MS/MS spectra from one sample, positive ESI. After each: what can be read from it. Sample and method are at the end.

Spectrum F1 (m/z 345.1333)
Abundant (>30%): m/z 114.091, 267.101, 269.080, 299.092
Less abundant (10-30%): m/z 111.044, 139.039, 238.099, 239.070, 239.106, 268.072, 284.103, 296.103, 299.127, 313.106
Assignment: Small ions: 139.039 C7H7O3+, 114.091 C6H12NO+, 111.044 C6H7O2+. No confident formula. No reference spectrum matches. Retention time: 171 s.

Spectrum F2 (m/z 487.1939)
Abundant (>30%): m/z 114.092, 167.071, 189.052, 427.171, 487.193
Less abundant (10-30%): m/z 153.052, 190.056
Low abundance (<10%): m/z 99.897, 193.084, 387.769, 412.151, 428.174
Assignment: Small ions: 167.071 C9H11O3+, 114.092 C6H12NO+. No confident formula. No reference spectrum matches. Retention time: 179 s.

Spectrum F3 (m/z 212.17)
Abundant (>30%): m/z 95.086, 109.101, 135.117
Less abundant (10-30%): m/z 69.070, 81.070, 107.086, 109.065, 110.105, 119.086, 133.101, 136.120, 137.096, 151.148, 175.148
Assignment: No confident formula. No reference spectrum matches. Retention time: 180 s.

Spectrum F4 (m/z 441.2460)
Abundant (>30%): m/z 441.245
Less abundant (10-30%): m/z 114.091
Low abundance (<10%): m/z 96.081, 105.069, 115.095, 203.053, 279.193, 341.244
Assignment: Small ions: 114.091 C6H12NO+, 96.081 C6H10N+. No confident formula. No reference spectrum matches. Retention time: 172 s.

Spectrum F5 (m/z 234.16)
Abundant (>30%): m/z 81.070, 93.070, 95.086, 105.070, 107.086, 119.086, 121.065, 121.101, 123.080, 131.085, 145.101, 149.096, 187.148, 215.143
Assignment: Small ions: 149.096 C10H13O+, 145.101 C11H13+, 131.085 C10H11+, 123.080 C8H11O+, 121.065 C8H9O+, 119.086 C9H11+, 107.086 C8H11+, 105.070 C8H9+, 95.086 C7H11+, 93.070 C7H9+, 81.070 C6H9+. No confident formula. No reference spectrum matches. Retention time: 179 s.

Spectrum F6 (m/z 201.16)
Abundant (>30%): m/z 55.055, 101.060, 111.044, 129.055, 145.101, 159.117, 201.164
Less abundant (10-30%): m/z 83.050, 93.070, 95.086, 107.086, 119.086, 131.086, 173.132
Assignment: Small ions: 107.086 C8H11+, 101.060 C5H9O2+, 95.086 C7H11+, 93.070 C7H9+, 83.050 C5H7O+. No confident formula. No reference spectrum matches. Retention time: 178 s.

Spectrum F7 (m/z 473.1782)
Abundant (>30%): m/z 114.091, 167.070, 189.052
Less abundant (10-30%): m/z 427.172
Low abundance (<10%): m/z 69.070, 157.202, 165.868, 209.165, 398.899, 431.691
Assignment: Small ions: 114.091 C6H12NO+, 69.070 C5H9+. No confident formula. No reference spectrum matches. Retention time: 172 s.

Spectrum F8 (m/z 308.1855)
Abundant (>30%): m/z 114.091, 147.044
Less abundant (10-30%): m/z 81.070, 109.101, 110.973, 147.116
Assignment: Small ions: 114.091 C6H12NO+, 109.101 C8H13+, 81.070 C6H9+. No confident formula. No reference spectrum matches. Retention time: 175 s.

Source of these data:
Organism or sample type: Euphorbiaceae
Mass spectrometer: Q-Exactive Plus
Preparation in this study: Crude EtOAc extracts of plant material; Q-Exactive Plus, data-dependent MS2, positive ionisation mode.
Setting: New Caledonia
Material: plant crude extract
Method: Q-Exactive Plus, ddMS2, positive mode
Extract: ethyl acetate
Study: New Caledonian Euphorbiaceae part1
